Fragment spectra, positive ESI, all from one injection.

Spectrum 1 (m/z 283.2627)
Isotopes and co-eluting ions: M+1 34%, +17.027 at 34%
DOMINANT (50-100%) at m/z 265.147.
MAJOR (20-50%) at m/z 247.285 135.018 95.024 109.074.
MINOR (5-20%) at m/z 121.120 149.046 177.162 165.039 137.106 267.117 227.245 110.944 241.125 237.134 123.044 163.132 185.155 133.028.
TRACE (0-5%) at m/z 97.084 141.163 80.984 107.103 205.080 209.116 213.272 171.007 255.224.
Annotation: Tentative composition C18H35O2+. Much of the strong signal is not assigned to this ion. It comes off at 41.5 min. Collision energy 35.

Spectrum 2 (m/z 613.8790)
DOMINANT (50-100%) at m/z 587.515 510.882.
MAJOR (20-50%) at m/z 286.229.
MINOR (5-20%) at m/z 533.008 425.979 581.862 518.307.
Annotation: Likely inorganic or metal-containing ion. Confidence 0.65. The spectrum may be mixed. It comes off at 41.5 min. Collision energy 35.

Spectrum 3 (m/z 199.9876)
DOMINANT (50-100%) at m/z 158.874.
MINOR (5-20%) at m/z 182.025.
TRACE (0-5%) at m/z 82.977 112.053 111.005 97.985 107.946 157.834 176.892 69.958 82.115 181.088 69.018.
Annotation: Likely inorganic or metal-containing ion. This scan alone may not settle the call. Confidence 0.78. It comes off at 41.6 min. Collision energy 35.

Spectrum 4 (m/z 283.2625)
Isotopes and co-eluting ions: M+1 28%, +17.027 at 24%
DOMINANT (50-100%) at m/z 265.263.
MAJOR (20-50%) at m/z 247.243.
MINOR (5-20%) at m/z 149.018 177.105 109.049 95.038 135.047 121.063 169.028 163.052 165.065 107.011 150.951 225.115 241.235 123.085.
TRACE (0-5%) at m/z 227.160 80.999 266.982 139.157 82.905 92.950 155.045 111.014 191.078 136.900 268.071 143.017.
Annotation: Neutral losses: 2 H2O to 247.243. It comes off at 41.6 min. Collision energy 35.

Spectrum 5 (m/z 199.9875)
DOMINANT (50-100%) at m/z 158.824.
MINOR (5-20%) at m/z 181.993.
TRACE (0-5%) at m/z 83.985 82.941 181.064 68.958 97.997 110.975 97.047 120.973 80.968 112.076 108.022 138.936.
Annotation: Likely inorganic or metal-containing ion. This scan alone may not settle the call. Confidence 0.78. It comes off at 41.6 min. Collision energy 35.

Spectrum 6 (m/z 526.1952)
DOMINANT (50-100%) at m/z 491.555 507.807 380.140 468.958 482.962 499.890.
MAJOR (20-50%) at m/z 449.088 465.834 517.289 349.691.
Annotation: Tentative composition C23H33N3O9P+. Much of the strong signal is not assigned to this ion. It comes off at 41.7 min. Collision energy 35.

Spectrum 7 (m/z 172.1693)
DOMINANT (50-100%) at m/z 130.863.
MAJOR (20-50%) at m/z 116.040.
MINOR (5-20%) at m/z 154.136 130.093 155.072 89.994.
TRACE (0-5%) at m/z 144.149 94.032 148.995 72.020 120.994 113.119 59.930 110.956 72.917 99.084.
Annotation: Tentative composition C10H22NO+. This scan alone may not settle the call. Much of the strong signal is not assigned to this ion. The spectrum may be mixed. It comes off at 41.8 min. Collision energy 35.

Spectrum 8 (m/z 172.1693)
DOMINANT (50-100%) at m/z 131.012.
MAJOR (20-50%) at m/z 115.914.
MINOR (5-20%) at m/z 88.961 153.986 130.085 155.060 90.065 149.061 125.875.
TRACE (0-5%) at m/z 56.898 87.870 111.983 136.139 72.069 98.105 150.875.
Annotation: Tentative composition C10H22NO+. Much of the strong signal is not assigned to this ion. It comes off at 41.8 min. Collision energy 35.

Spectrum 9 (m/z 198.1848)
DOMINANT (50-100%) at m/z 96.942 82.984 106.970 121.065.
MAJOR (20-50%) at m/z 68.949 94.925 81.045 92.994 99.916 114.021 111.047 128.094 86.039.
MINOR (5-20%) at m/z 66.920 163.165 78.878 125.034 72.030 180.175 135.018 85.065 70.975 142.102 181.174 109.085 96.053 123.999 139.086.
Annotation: Neutral losses: H2O to 180.175. It comes off at 41.9 min. Collision energy 35.

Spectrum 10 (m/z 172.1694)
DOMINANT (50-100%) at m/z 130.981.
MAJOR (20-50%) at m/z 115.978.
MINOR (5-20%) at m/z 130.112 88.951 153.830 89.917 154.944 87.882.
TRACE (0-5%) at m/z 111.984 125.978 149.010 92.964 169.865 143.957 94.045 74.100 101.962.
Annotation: Tentative composition C10H22NO+. This scan alone may not settle the call. Much of the strong signal is not assigned to this ion. The spectrum may be mixed. It comes off at 42.1 min. Collision energy 35.

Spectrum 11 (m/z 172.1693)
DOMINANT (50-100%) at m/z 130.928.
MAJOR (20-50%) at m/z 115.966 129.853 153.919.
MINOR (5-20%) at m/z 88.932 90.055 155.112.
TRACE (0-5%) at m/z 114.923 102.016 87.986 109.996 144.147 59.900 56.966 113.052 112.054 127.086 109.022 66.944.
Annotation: Tentative composition C10H22NO+. Much of the strong signal is not assigned to this ion. The spectrum may be mixed. It comes off at 42.2 min. Collision energy 35.

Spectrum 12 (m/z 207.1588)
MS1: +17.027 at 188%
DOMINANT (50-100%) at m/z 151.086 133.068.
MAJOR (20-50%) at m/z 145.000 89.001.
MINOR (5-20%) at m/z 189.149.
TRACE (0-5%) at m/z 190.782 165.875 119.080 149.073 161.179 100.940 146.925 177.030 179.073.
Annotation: Tentative composition C10H23O4+. This scan alone may not settle the call. Much of the strong signal is not assigned to this ion. It comes off at 42.3 min. Collision energy 35.

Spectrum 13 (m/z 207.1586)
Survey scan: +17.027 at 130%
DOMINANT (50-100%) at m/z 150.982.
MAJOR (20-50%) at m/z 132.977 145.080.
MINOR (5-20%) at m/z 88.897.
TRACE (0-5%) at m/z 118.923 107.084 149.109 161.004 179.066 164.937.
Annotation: Tentative composition C10H23O4+. This scan alone may not settle the call. Much of the strong signal is not assigned to this ion. It comes off at 42.3 min. Collision energy 35.

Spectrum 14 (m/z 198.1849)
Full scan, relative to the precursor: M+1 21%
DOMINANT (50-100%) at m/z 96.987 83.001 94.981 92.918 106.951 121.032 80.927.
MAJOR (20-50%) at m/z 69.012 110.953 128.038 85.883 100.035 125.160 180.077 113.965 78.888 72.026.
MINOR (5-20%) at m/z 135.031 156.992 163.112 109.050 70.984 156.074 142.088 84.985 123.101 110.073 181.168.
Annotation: Tentative composition C12H24NO+. Much of the strong signal is not assigned to this ion. It comes off at 42.3 min. Collision energy 35.

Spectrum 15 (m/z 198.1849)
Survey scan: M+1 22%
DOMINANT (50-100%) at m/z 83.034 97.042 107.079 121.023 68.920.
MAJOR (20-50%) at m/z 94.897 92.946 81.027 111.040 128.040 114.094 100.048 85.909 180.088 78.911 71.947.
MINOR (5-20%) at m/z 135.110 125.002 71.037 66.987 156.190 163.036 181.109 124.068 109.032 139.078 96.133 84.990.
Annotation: Tentative composition C12H24NO+. Much of the strong signal is not assigned to this ion. It comes off at 42.4 min. Collision energy 35.

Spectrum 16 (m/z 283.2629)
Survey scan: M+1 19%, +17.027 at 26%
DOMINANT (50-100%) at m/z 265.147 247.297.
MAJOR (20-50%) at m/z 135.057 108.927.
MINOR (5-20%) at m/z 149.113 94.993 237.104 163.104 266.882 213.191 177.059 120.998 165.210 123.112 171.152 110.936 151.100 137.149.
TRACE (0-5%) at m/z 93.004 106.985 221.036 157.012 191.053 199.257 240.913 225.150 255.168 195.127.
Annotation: Tentative composition C18H35O2+. Much of the strong signal is not assigned to this ion. It comes off at 42.4 min. Collision energy 35.

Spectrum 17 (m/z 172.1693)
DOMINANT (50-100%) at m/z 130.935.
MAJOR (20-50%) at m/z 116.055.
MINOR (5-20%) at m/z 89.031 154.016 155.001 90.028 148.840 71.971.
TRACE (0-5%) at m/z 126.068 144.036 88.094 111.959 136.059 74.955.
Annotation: Tentative composition C10H22NO+. Much of the strong signal is not assigned to this ion. It comes off at 42.6 min. Collision energy 35.

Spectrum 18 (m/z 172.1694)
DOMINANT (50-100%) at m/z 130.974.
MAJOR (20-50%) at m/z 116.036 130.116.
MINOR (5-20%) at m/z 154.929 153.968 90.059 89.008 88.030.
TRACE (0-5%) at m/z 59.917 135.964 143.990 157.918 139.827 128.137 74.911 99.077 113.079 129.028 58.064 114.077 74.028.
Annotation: Tentative composition C10H22NO+. This scan alone may not settle the call. Much of the strong signal is not assigned to this ion. It comes off at 42.7 min. Collision energy 35.

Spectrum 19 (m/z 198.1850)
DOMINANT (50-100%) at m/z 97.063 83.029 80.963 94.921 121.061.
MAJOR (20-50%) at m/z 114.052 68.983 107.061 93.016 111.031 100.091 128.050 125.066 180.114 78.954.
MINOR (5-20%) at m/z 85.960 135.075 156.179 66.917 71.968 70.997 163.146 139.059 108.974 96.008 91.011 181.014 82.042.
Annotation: Tentative composition C12H24NO+. Much of the strong signal is not assigned to this ion. The spectrum may be mixed. It comes off at 42.7 min. Collision energy 35.

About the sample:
MS platform: LTQ-FT (Thermo Fisher Scientific)
This injection: blank injection
Study: LC-MS analysis of parsley
Accession: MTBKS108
